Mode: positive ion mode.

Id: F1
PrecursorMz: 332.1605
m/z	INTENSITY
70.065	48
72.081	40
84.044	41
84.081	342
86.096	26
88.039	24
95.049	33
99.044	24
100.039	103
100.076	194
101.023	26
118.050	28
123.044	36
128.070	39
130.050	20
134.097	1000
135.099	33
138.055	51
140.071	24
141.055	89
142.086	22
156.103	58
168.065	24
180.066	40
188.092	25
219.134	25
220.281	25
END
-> Fragments: 156.103 C8H14NO2+, 141.055 C7H9O3+, 134.097 C9H12N+, 100.076 C5H10NO+, 100.039 C4H6NO2+, 84.081 C5H10N+. Ion formula probably C17H22N3O4+. (p = 0.78). Retention time: 1.4 min.

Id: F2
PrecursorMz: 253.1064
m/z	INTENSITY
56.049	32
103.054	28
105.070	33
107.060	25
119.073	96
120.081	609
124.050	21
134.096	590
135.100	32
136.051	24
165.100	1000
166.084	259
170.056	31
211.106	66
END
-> Small ions: 134.096 C9H12N+, 120.081 C8H10N+. Possible markers: 120.081 (phenylalanine immonium). Retention time: 1.5 min.

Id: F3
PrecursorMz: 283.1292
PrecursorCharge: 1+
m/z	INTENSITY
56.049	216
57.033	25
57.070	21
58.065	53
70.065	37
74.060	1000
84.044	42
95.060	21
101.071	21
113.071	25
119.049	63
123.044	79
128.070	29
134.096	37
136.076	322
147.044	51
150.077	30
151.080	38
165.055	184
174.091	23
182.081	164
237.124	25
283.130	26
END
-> Likely Thr-Tyr, CC(O)C(N)C(=O)NC(Cc1ccc(O)cc1)C(=O)O or a close isomer (C13H18N2O5, [M+H]+). Likely class: Carboxylic acids and derivatives. (p = 0.75). Retention time: 1.5 min.
Possible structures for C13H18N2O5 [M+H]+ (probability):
  Thr-Tyr, CC(O)C(N)C(=O)NC(Cc1ccc(O)cc1)C(=O)O 0.75
  something else 0.25

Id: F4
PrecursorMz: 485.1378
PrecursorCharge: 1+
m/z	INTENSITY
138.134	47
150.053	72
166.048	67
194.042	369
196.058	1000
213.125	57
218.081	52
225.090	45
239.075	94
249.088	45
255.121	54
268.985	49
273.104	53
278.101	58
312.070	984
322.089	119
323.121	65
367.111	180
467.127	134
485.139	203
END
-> Mass differences fit H2O to 467.127. Likely formula C18H26N2O12 ([M+Na]+, ion C18H26N2NaO12+). Another ion of the same compound would help confirm this. (p = 0.78). Retention time: 1.5 min.

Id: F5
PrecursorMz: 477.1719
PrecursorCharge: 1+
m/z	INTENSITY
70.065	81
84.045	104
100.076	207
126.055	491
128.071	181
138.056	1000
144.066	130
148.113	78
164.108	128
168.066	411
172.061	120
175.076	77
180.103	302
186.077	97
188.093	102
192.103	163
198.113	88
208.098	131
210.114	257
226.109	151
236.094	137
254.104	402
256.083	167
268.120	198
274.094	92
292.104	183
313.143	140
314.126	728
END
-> [M+H-2H2O]+ of C19H32N2O14; a weak lead is alpha-Neup5Ac-(2->6)-Glcp, CC(=O)NC1C(O)OC(COC2(C(=O)O)CC(O)C(NC(C)=O)C(C(O)C(O)CO)O2)C(O)C1O or something close to it. Likely class: Organooxygen compounds. (p = 0.50). Retention time: 1.6 min.
Possible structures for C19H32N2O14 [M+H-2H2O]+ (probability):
  alpha-Neup5Ac-(2->6)-Glcp, CC(=O)NC1C(O)OC(COC2(C(=O)O)CC(O)C(NC(C)=O)C(C(O)C(O)CO)O2)C(O)C1O 0.40
  CC(=O)NC1C(OC2CC(O)(C(=O)O)OC(C(O)C(O)CO)C2NC(C)=O)OC(CO)C(O)C1O 0.07
  CC(=O)NC(C=O)C(OC(=O)C1(O)CC(O)C(NC(C)=O)C(C(O)C(O)CO)O1)C(O)C(O)CO 0.04
  CC(=O)NC1C(OC2(C(=O)O)CC(O)C(NC(C)=O)C(C(O)C(O)CO)O2)OC(CO)C(O)C1O 0.04
  Neu5Ac-(alpha-2->3)-GalpNAc, CC(=O)NC1C(O)CC(OC2C(O)C(CO)OC(O)C2NC(C)=O)(C(=O)O)OC1C(O)C(O)CO 0.04
  something else 0.41

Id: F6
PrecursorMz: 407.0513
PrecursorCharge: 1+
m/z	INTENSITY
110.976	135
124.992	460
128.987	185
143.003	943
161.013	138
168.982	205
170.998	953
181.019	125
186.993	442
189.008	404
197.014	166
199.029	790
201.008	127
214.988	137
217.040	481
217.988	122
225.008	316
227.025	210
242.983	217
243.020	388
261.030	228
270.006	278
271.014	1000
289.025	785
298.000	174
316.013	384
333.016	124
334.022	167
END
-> No annotation. Retention time: 1.6 min.

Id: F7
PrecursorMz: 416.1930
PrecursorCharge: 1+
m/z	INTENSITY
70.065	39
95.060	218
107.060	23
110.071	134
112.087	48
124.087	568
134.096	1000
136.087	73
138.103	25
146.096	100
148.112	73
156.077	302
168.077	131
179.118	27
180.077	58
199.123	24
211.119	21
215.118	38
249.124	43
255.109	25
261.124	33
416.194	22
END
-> Fragment formulas: 168.077 C7H10N3O2+, 156.077 C6H10N3O2+, 134.096 C9H12N+, 124.087 C6H10N3+, 110.071 C5H8N3+, 95.060 C5H7N2+. Likely formula C20H25N5O5 ([M+H]+, ion C20H26N5O5+). Likely class: Carboxylic acids and derivatives. (p = 0.73). Retention time: 1.6 min.

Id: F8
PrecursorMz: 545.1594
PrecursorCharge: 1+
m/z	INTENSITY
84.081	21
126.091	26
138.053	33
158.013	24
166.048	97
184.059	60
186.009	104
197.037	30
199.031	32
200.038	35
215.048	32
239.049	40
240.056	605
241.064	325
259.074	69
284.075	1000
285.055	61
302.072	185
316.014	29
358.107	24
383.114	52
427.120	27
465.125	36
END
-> [2M+Na]+ of C10H15NO7; best candidate, uncertain: 2-(3-carboxypropanoylamino)hexanedioic acid, O=C(O)CCCC(NC(=O)CCC(=O)O)C(=O)O. Likely class: Carboxylic acids and derivatives. Another ion of the same compound would help confirm this. (p = 0.70). Retention time: 1.6 min.

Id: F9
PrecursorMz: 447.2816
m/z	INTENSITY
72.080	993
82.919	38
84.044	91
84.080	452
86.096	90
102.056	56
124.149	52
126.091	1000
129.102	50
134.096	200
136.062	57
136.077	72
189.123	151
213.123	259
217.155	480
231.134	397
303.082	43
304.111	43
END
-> Small ions: 136.062 C5H6N5+, 134.096 C9H12N+, 129.102 C6H13N2O+, 126.091 C7H12NO+, 86.096 C5H12N+, 84.080 C5H10N+, 84.044 C4H6NO+, 72.080 C4H10N+. Possible markers: 84.080 (lysine or pipecolate immonium). Candidate ion formulas, none certain: C20H39N4O7+ 0.34. Retention time: 1.6 min.

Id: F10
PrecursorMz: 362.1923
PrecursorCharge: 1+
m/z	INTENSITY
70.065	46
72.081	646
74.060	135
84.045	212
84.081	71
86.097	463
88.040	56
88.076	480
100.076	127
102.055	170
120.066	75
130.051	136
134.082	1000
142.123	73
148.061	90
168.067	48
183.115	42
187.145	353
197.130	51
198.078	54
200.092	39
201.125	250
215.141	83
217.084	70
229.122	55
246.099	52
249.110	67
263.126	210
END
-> Likely formula C15H27N3O7 ([M+H]+, ion C15H28N3O7+). This scan alone may not settle the call. (p = 0.74). Retention time: 1.7 min.
Possible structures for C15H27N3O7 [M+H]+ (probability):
  Thr-Ile-Glu, CCC(C)C(NC(=O)C(N)C(C)O)C(=O)NC(CCC(=O)O)C(=O)O 0.30
  something else 0.70

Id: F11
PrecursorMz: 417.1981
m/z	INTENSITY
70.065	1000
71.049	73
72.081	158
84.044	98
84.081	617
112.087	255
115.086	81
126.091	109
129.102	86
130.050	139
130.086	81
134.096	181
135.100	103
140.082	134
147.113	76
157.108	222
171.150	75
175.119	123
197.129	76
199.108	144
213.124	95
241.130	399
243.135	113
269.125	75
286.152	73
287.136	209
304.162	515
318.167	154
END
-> Likely formula C17H28N4O8 ([M+H]+, ion C17H29N4O8+). This scan alone may not settle the call. (p = 0.87). Retention time: 1.7 min.

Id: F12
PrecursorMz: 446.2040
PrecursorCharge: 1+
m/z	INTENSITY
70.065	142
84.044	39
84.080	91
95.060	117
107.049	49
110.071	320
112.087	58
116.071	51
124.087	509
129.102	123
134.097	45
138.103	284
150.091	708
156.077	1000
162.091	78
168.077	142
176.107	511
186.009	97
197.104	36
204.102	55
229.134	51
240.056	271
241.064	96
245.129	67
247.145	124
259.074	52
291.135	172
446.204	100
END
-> Small ions: 168.077 C7H10N3O2+, 156.077 C6H10N3O2+, 150.091 C9H12NO+, 138.103 C7H12N3+, 129.102 C6H13N2O+, 124.087 C6H10N3+, 110.071 C5H8N3+, 70.065 C4H8N+. Possible markers: 110.071 (histidine immonium). Candidate ion formulas, none certain: C21H28N5O6+ 0.72. If right, neutral C21H27N5O6, [M+H]+. Retention time: 1.7 min.

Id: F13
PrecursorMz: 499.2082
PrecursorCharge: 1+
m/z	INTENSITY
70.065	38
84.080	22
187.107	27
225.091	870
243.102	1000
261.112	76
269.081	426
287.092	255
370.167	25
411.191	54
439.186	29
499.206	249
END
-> Candidate ion formulas, none certain: C26H31N2O8+ 0.77. If C26H31N2O8+: main product ions: 243.102 C15H15O3+, 225.091 C15H13O2+. Retention time: 1.7 min.

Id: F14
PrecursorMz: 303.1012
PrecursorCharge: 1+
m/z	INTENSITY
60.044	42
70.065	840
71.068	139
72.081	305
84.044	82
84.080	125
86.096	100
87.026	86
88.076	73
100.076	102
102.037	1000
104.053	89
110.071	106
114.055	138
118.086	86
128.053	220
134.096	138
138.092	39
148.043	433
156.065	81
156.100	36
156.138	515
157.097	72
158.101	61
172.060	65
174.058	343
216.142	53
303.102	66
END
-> Mass differences fit C5H7NO3 to 174.058. Likely formula C12H18N2O5S ([M+H]+, ion C12H19N2O5S+). (p = 0.83). Retention time: 1.8 min.

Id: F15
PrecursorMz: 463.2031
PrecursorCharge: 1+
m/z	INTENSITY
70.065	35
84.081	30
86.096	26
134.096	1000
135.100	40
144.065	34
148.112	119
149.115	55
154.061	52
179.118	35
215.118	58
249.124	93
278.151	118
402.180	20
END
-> Small ions: 154.061 C6H8N3O2+, 148.112 C10H14N+, 134.096 C9H12N+. Retention time: 1.8 min.

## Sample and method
Source: Amycolatopsis japonicum
Acquired on: Orbitrap ID-X
Preparation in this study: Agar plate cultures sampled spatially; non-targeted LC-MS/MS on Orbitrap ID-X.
Setting: agar plate
Genotype: EDDS gene deletion mutant
Dataset: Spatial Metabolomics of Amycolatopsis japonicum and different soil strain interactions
